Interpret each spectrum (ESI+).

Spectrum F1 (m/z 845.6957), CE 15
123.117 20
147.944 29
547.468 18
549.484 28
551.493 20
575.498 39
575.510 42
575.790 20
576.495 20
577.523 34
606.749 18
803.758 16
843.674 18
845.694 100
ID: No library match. Formula: undetermined. Fragments with one fitting formula: 123.117 C9H15+. Retention 16.6 min.

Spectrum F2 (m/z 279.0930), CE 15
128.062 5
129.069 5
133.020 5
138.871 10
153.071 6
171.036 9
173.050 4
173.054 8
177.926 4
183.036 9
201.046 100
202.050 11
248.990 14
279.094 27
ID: Likely formula C18H15OP ([M+H]+, ion C18H16OP+). This scan alone may not settle the call. (p = 0.93). Retention 17.1 min.
Possible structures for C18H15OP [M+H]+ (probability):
  Triphenylphosphine oxide, O=P(c1ccccc1)(c1ccccc1)c1ccccc1, p=10%
  not listed, p=90%
Peak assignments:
  279.094 C18H16OP+ (precursor)
  201.046 C12H10OP+ (loss of C6H6)

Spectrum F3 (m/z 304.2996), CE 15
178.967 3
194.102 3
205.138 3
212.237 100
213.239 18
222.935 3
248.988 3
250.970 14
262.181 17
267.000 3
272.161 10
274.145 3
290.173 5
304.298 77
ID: Tentatively Benzododecinium, CCCCCCCCCCCC[N+](C)(C)Cc1ccccc1 or a related isomer (C21H38N, [M]+). This scan alone may not settle the call. (p = 0.52). Retention 17.8 min.
Possible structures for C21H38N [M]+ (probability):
  Benzododecinium, CCCCCCCCCCCC[N+](C)(C)Cc1ccccc1, p=52%
  not listed, p=48%
Peak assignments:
  304.298 C21H38N+ (precursor)
  212.237 C14H30N+ (loss of C7H8)

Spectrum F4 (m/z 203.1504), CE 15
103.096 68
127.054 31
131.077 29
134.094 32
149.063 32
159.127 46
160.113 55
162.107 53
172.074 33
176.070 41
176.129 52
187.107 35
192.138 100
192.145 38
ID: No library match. Formula: undetermined. Retention 16.7 min.

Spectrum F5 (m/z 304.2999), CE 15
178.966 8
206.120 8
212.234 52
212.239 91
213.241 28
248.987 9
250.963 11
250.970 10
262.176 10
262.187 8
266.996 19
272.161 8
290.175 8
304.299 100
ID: Ion formula probably C21H38N+. Retention 17.0 min.

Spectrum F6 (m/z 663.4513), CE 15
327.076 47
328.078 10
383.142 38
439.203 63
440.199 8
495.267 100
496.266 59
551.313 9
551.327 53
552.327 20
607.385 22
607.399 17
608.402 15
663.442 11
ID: Likely Tris(2,4-di-tert-butylphenyl)phosphate, CC(C)(C)c1ccc(OP(=O)(Oc2ccc(C(C)(C)C)cc2C(C)(C)C)Oc2ccc(C(C)(C)C)cc2C(C)(C)C)c(C(C)(C)C)c1 or a close isomer (C42H63O4P, [M+H]+). (p = 0.73). Retention 17.0 min.
Possible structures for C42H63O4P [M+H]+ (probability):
  Tris(2,4-di-tert-butylphenyl)phosphate, CC(C)(C)c1ccc(OP(=O)(Oc2ccc(C(C)(C)C)cc2C(C)(C)C)Oc2ccc(C(C)(C)C)cc2C(C)(C)C)c(C(C)(C)C)c1, p=40%
  not listed, p=60%
Peak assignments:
  608.402 C38H57O4P+•
  551.327 C34H48O4P+ (loss of C8H16)
  495.267 C30H40O4P+ (loss of C12H24)
  439.203 C26H32O4P+
  383.142 C22H24O4P+

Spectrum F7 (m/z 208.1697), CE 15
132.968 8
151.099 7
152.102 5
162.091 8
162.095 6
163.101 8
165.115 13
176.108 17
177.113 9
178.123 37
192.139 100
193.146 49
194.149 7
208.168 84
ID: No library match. Candidate ion formulas, none certain: C13H22NO+, score 0.58. If right, neutral C13H21NO, [M+H]+. If C13H22NO+: peaks explained: 192.139 C12H18NO+, 178.123 C11H16NO+. Retention 17.1 min.

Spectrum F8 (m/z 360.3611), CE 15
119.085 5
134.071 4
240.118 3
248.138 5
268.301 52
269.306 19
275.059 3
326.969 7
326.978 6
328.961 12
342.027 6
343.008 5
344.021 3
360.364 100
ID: Tentatively Cetalkonium, CCCCCCCCCCCCCCCC[N+](C)(C)Cc1ccccc1 or a related isomer (C25H46N, [M]+). (p = 0.56). Retention 16.8 min.
Possible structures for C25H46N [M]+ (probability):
  Cetalkonium, CCCCCCCCCCCCCCCC[N+](C)(C)Cc1ccccc1, p=56%
  benzyl-diethyl-tetradecylazanium, CCCCCCCCCCCCCC[N+](CC)(CC)Cc1ccccc1, p=3%
  not listed, p=41%
Peak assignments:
  360.364 C25H46N+ (precursor)
  268.301 C18H38N+ (loss of C7H8)
  119.085 C9H11+

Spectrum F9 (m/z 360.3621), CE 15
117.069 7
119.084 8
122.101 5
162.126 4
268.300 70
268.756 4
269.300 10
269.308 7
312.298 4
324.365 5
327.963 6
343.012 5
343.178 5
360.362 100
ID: Tentatively Cetalkonium, CCCCCCCCCCCCCCCC[N+](C)(C)Cc1ccccc1 or a related isomer (C25H46N, [M]+). (p = 0.56). Retention 18.2 min.
Possible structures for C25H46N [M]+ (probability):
  Cetalkonium, CCCCCCCCCCCCCCCC[N+](C)(C)Cc1ccccc1, p=56%
  not listed, p=44%
Peak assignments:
  360.362 C25H46N+ (precursor)
  268.300 C18H38N+ (loss of C7H8)

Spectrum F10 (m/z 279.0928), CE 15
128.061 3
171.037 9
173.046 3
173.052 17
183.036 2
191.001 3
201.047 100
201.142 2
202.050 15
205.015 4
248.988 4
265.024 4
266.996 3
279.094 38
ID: [M+H]+ of C18H15OP; best candidate, uncertain: Triphenylphosphine oxide, O=P(c1ccccc1)(c1ccccc1)c1ccccc1. This scan alone may not settle the call. (p = 0.70). Retention 17.7 min.
Possible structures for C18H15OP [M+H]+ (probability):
  Triphenylphosphine oxide, O=P(c1ccccc1)(c1ccccc1)c1ccccc1, p=70%
  not listed, p=30%
Peak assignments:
  279.094 C18H16OP+ (precursor)
  201.047 C12H10OP+ (loss of C6H6)

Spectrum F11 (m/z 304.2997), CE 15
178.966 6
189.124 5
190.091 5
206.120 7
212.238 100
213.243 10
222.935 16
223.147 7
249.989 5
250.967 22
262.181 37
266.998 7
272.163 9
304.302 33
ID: Tentatively Benzododecinium, CCCCCCCCCCCC[N+](C)(C)Cc1ccccc1 or a related isomer (C21H38N, [M]+). (p = 0.56). Retention 16.7 min.
Possible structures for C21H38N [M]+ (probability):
  Benzododecinium, CCCCCCCCCCCC[N+](C)(C)Cc1ccccc1, p=56%
  not listed, p=44%
Peak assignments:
  304.302 C21H38N+ (precursor)
  212.238 C14H30N+ (loss of C7H8)

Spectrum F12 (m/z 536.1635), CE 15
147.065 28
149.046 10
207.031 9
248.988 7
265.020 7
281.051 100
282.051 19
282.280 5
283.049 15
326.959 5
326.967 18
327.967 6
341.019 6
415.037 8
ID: Likely siloxane background ion. (p = 0.95). Retention 16.5 min.

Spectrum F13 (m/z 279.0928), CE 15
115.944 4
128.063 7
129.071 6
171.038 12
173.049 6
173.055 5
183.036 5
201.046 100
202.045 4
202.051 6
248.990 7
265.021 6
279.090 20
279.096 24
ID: Likely Triphenylphosphine oxide, O=P(c1ccccc1)(c1ccccc1)c1ccccc1 (C18H15OP, [M+H]+). (p = 0.88). Retention 17.9 min.
Possible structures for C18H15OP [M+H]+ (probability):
  Triphenylphosphine oxide, O=P(c1ccccc1)(c1ccccc1)c1ccccc1, p=88%
  not listed, p=12%
Peak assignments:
  279.096 C18H16OP+ (precursor)
  201.046 C12H10OP+ (piece *P(=O)(c1ccccc1)c1ccccc1)

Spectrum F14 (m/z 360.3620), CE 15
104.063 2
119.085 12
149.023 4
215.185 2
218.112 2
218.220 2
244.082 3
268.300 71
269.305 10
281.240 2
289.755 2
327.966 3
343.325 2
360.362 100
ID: Tentatively Cetalkonium, CCCCCCCCCCCCCCCC[N+](C)(C)Cc1ccccc1 or a related isomer (C25H46N, [M]+). (p = 0.56). Retention 18.5 min.
Possible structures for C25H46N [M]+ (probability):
  Cetalkonium, CCCCCCCCCCCCCCCC[N+](C)(C)Cc1ccccc1, p=56%
  benzyl-diethyl-tetradecylazanium, CCCCCCCCCCCCCC[N+](CC)(CC)Cc1ccccc1, p=3%
  not listed, p=41%
Peak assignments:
  360.362 C25H46N+ (precursor)
  268.300 C18H38N+ (loss of C7H8)
  119.085 C9H11+

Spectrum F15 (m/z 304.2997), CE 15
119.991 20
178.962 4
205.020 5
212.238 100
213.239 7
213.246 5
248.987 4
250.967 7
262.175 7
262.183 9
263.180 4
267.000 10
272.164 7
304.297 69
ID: Tentatively Benzododecinium, CCCCCCCCCCCC[N+](C)(C)Cc1ccccc1 or a related isomer (C21H38N, [M]+). (p = 0.56). Retention 17.3 min.
Possible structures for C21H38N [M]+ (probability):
  Benzododecinium, CCCCCCCCCCCC[N+](C)(C)Cc1ccccc1, p=56%
  not listed, p=44%
Peak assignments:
  304.297 C21H38N+ (precursor)
  212.238 C14H30N+ (loss of C7H8)

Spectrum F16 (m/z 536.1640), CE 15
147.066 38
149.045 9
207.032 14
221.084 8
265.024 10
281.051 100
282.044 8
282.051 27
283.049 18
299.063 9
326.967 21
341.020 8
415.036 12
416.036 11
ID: Likely siloxane background ion. (p = 0.95). Retention 17.7 min.

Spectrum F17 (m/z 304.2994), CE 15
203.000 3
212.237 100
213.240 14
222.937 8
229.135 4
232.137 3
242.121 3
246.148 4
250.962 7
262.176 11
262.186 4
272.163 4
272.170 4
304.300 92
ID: Tentatively Benzododecinium, CCCCCCCCCCCC[N+](C)(C)Cc1ccccc1 or a related isomer (C21H38N, [M]+). (p = 0.56). Retention 18.4 min.
Possible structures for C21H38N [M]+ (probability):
  Benzododecinium, CCCCCCCCCCCC[N+](C)(C)Cc1ccccc1, p=56%
  not listed, p=44%
Peak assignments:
  304.300 C21H38N+ (precursor)
  212.237 C14H30N+ (loss of C7H8)

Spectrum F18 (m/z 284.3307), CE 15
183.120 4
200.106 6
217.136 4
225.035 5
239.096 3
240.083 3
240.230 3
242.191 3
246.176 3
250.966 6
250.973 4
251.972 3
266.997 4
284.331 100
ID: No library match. Formula: undetermined. Retention 17.7 min.

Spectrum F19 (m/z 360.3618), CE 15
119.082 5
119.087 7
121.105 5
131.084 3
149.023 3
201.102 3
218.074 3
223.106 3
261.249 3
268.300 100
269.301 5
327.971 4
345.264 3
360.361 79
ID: Tentatively Cetalkonium, CCCCCCCCCCCCCCCC[N+](C)(C)Cc1ccccc1 or a related isomer (C25H46N, [M]+). Class: Benzene and substituted derivatives. (p = 0.56). Retention 17.1 min.
Possible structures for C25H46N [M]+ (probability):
  Cetalkonium, CCCCCCCCCCCCCCCC[N+](C)(C)Cc1ccccc1, p=56%
  benzyl-diethyl-tetradecylazanium, CCCCCCCCCCCCCC[N+](CC)(CC)Cc1ccccc1, p=4%
  not listed, p=40%
Peak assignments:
  360.361 C25H46N+ (precursor)
  268.300 C18H38N+ (loss of C7H8)

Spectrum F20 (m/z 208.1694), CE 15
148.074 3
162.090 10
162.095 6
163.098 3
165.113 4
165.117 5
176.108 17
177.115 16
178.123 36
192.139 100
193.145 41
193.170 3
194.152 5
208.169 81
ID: Ion formula probably C13H22NO+. Another ion of the same compound would help confirm this. (p = 0.56). Retention 18.5 min.
Peak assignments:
  208.169 C13H22NO+ (precursor)
  192.139 C12H18NO+ (loss of CH4)
  178.123 C11H16NO+ (loss of C2H6)

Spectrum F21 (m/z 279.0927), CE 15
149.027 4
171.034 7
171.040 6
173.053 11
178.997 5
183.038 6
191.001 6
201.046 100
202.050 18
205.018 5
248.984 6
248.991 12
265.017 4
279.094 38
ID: [M+H]+ of C18H15OP; best candidate, uncertain: Triphenylphosphine oxide, O=P(c1ccccc1)(c1ccccc1)c1ccccc1. This scan alone may not settle the call. (p = 0.69). Retention 16.6 min.
Possible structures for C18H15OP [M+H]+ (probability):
  Triphenylphosphine oxide, O=P(c1ccccc1)(c1ccccc1)c1ccccc1, p=69%
  not listed, p=31%
Peak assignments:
  279.094 C18H16OP+ (precursor)
  201.046 C12H10OP+ (loss of C6H6)

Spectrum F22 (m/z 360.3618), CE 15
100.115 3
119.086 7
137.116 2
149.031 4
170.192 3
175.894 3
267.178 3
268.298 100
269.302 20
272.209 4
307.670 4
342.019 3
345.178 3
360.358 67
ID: Ion formula C25H46N+; adduct and structure open. This scan alone may not settle the call. Retention 17.6 min.

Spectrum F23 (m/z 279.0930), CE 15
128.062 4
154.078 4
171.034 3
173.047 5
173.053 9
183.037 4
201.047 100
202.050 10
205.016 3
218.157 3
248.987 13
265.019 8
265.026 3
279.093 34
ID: [M+H]+ of C18H15OP; best candidate, uncertain: Triphenylphosphine oxide, O=P(c1ccccc1)(c1ccccc1)c1ccccc1. This scan alone may not settle the call. (p = 0.70). Retention 16.9 min.
Possible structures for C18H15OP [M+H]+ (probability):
  Triphenylphosphine oxide, O=P(c1ccccc1)(c1ccccc1)c1ccccc1, p=70%
  not listed, p=30%
Peak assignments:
  279.093 C18H16OP+ (precursor)
  201.047 C12H10OP+ (loss of C6H6)

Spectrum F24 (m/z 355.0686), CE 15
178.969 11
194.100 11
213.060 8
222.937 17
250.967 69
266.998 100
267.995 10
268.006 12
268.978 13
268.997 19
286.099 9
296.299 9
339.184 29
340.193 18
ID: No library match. Formula: undetermined. Retention 17.4 min.

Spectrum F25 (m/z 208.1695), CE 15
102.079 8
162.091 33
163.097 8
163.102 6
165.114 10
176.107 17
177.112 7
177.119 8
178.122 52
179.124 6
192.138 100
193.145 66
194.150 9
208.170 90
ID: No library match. Candidate ion formulas, none certain: C13H22NO+, score 0.59. If right, neutral C13H21NO, [M+H]+. If C13H22NO+: peaks explained: 192.138 C12H18NO+, 178.122 C11H16NO+. Retention 16.8 min.

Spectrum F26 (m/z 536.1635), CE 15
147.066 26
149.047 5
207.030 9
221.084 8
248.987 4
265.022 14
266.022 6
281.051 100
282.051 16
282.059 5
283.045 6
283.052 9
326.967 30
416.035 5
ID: Likely siloxane background ion. (p = 0.95). Retention 18.3 min.

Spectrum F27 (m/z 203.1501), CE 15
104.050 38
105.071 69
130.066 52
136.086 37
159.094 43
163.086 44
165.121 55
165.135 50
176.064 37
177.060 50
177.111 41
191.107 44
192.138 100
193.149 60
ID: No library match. Formula: undetermined. Retention 17.3 min.

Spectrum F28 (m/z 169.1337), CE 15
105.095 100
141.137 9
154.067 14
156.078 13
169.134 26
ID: Ion formula C9H17N2O+; adduct and structure open. This scan alone may not settle the call. Much of the strong signal is not assigned to this ion. Retention 18.0 min.

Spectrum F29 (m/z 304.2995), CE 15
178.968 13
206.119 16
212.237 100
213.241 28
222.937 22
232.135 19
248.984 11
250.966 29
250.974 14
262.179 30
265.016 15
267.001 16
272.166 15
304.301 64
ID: Tentatively Benzododecinium, CCCCCCCCCCCC[N+](C)(C)Cc1ccccc1 or a related isomer (C21H38N, [M]+). Much of the strong signal is not assigned to this ion. Retention 16.4 min.

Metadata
MS platform: Waters SYNAPT G2-S
